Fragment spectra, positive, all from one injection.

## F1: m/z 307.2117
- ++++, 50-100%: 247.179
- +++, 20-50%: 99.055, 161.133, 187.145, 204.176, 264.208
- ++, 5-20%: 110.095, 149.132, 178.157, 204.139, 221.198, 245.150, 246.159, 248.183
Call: By mass alone: 161.133 C12H17+. Candidate ion formulas, none certain: C16H27N4O2+, score 0.14. Elutes at 3.9 min.

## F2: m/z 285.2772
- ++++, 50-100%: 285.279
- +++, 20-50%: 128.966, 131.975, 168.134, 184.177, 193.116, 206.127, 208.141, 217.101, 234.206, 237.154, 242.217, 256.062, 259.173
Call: Ion formula probably C18H37O2+. A better scan would help confirm this. Some main peaks are unassigned, so the spectrum may be mixed. Elutes at 4.4 min.

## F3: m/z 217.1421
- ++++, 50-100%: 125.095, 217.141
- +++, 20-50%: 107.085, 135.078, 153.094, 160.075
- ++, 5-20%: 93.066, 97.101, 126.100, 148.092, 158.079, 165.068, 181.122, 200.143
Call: Ion formula probably C11H21O4+. Elutes at 4.4 min.

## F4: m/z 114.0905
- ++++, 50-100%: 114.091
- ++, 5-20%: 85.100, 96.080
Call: Composition C6H12NO+; not identified further. A better scan would help confirm this. Elutes at 4.5 min.

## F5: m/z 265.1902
- ++++, 50-100%: 187.147 [C14H19+], 205.157 [C14H21O+], 222.185 [C14H24NO+], 265.188 [precursor]
- +++, 20-50%: 87.055 [C3H7N2O+], 95.083, 105.073, 107.085 [C8H11+], 110.094, 119.085 [C9H11+], 145.100 [C11H13+], 153.102 [C8H13N2O+], 161.131 [C12H17+], 247.178
Call: Ion formula probably C15H25N2O2+. Elutes at 4.0 min.

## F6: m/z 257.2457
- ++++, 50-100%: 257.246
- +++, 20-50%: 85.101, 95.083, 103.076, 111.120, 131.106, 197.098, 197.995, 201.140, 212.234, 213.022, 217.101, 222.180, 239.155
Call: Ion formula probably C16H33O2+. A better scan would help confirm this. Some main peaks are unassigned, so the spectrum may be mixed. Elutes at 4.5 min.

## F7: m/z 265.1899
- ++++, 50-100%: 187.147 [C14H19+], 188.152, 205.157, 222.184 [C14H24NO+], 265.191 [precursor]
- +++, 20-50%: 105.068, 107.085 [C8H11+], 145.100 [C11H13+], 153.100, 161.132 [C12H17+], 248.163 [C15H22NO2+]
- ++, 5-20%: 110.095 [C7H12N+], 162.134, 223.190
Call: Composition C15H25N2O2+; not identified further. A better scan would help confirm this. Elutes at 4.1 min.

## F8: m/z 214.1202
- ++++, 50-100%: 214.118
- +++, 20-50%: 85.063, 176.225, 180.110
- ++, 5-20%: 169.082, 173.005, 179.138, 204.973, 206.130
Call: Composition C12H17NNaO+; not identified further. Another ion of the same compound would help confirm this. Elutes at 4.3 min.

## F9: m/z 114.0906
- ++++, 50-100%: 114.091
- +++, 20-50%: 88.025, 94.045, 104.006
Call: Ion formula probably C6H12NO+. Elutes at 4.4 min.

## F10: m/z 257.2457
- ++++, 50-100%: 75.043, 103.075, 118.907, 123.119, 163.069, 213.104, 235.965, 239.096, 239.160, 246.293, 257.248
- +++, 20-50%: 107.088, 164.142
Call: Ion formula probably C16H33O2+. A better scan would help confirm this. Some main peaks are unassigned, so the spectrum may be mixed. Elutes at 4.6 min.

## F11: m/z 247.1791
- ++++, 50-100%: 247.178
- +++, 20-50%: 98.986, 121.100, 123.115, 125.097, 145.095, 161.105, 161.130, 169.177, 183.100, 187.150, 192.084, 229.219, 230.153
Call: Ion formula probably C15H23N2O+. Another ion of the same compound would help confirm this. Some main peaks are unassigned, so the spectrum may be mixed. Elutes at 4.0 min.

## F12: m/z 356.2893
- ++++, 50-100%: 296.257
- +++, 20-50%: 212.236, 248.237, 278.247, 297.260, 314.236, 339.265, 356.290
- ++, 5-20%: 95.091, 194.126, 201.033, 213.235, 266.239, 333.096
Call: Candidate ion formulas, none certain: C19H38N3O3+, score 0.59. The first would be C19H37N3O3 as [M+H]+. Under C19H38N3O3+: assigned ions: 339.265 C19H35N2O3+, 296.257 C18H34NO2+, 278.247 C18H32NO+, 248.237 C17H30N+, 212.236 C14H30N+. Elutes at 4.5 min.

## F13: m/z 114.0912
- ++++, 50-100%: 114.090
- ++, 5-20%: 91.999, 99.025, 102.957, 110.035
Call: Composition C6H12NO+; not identified further. Elutes at 4.6 min.

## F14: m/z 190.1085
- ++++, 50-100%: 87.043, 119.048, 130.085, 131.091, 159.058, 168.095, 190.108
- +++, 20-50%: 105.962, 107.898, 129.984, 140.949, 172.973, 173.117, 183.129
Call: Ion formula probably C8H16NO4+. A better scan would help confirm this. Some main peaks are unassigned, so the spectrum may be mixed. Elutes at 4.6 min.

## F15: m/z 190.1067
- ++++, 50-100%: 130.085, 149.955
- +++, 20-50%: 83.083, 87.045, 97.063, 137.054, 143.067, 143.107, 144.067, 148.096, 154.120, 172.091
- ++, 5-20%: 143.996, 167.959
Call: Ion formula probably C8H16NO4+. Some main peaks are unassigned, so the spectrum may be mixed. Elutes at 4.2 min.

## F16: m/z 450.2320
- ++++, 50-100%: 433.205 [C20H33O10+]
- +++, 20-50%: 155.070 [C8H11O3+], 434.208, 450.231 [precursor]
- ++, 5-20%: 130.095, 156.069, 173.082 [C8H13O4+], 189.052, 215.106 [C14H15O2+], 217.105 [C10H17O5+], 218.124, 389.176, 431.189, 433.258
Call: [M+NH4]+ of C20H32O10; best candidate, uncertain: 1,4,7,14,17,20-hexaoxacyclohexacosane-8,13,21,26-tetrone, O=C1CCCCC(=O)OCCOCCOC(=O)CCCCC(=O)OCCOCCO1. Class: Carboxylic acids and derivatives. A better scan would help confirm this. Elutes at 4.2 min.
Candidates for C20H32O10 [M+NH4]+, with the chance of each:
1,4,7,14,17,20-hexaoxacyclohexacosane-8,13,21,26-tetrone, O=C1CCCCC(=O)OCCOCCOC(=O)CCCCC(=O)OCCOCCO1: 68%
something else: 32%

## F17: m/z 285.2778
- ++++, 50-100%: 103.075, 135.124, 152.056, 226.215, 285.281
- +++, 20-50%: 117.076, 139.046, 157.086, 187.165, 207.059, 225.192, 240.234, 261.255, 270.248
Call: Ion formula probably C18H37O2+. A better scan would help confirm this. Some main peaks are unassigned, so the spectrum may be mixed. Elutes at 4.6 min.

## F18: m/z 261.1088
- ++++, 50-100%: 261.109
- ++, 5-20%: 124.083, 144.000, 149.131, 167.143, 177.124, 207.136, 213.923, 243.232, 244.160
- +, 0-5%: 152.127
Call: Ion formula probably C13H18NaO4+. A better scan would help confirm this. Elutes at 4.2 min.

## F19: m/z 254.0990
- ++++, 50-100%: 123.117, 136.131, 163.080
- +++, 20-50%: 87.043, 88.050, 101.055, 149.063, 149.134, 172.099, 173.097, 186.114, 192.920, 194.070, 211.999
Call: By mass alone: 87.043 C4H7O2+. Elutes at 4.3 min.

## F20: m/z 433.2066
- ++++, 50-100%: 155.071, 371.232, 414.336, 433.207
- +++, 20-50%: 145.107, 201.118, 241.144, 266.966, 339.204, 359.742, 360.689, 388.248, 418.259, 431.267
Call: Composition C20H33O10+; not identified further. A better scan would help confirm this. Some main peaks are unassigned, so the spectrum may be mixed. Elutes at 4.3 min.

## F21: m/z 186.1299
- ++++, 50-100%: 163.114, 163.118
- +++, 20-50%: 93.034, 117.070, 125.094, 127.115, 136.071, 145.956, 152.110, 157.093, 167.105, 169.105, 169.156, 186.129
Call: Not annotated. Elutes at 4.0 min.

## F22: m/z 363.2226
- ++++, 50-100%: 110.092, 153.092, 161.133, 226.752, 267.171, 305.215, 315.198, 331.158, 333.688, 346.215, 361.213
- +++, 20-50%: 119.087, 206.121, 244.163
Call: By mass alone: 161.133 C12H17+. Elutes at 4.0 min.

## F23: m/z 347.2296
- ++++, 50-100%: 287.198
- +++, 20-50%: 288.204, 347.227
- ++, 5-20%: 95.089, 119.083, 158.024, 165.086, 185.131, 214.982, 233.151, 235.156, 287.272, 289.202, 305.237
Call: Candidate ion formulas, none certain: C15H31N4O5+, score 0.11. Elutes at 4.5 min.

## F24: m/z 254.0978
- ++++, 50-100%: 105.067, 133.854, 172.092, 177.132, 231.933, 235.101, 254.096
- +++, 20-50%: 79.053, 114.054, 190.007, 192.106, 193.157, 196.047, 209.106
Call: Unassigned. Elutes at 4.5 min.

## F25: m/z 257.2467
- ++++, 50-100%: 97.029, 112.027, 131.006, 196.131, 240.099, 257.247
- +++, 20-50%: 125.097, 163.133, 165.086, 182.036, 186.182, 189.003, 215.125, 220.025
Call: Ion formula probably C16H33O2+. A better scan would help confirm this. Some main peaks are unassigned, so the spectrum may be mixed. Elutes at 4.4 min.

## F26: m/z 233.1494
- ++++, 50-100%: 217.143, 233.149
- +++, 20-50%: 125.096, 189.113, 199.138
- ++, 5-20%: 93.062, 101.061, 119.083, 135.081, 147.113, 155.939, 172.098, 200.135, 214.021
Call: Unknown. Elutes at 4.4 min.

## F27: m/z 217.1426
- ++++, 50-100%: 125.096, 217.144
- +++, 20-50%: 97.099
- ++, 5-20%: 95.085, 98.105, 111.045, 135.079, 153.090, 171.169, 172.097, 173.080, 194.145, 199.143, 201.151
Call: Composition C11H21O4+; not identified further. A better scan would help confirm this. Elutes at 4.4 min.

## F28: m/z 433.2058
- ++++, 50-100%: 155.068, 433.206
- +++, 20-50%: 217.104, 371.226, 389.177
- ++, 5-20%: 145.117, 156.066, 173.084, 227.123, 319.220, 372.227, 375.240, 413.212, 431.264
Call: Composition C20H33O10+; not identified further. A better scan would help confirm this. Some main peaks are unassigned, so the spectrum may be mixed. Elutes at 4.2 min.

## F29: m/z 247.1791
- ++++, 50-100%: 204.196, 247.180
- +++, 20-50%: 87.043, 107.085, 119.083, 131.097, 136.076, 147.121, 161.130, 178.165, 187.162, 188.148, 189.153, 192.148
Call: Unknown. Elutes at 3.9 min.

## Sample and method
Source: Homo sapiens
Instrument: maXis
Sample: time: week 0; clinical group: healthy; treatment: personal products before study; method: C18 positive ESI, maXis Q-TOF; material: skin swab, Arm
Dataset: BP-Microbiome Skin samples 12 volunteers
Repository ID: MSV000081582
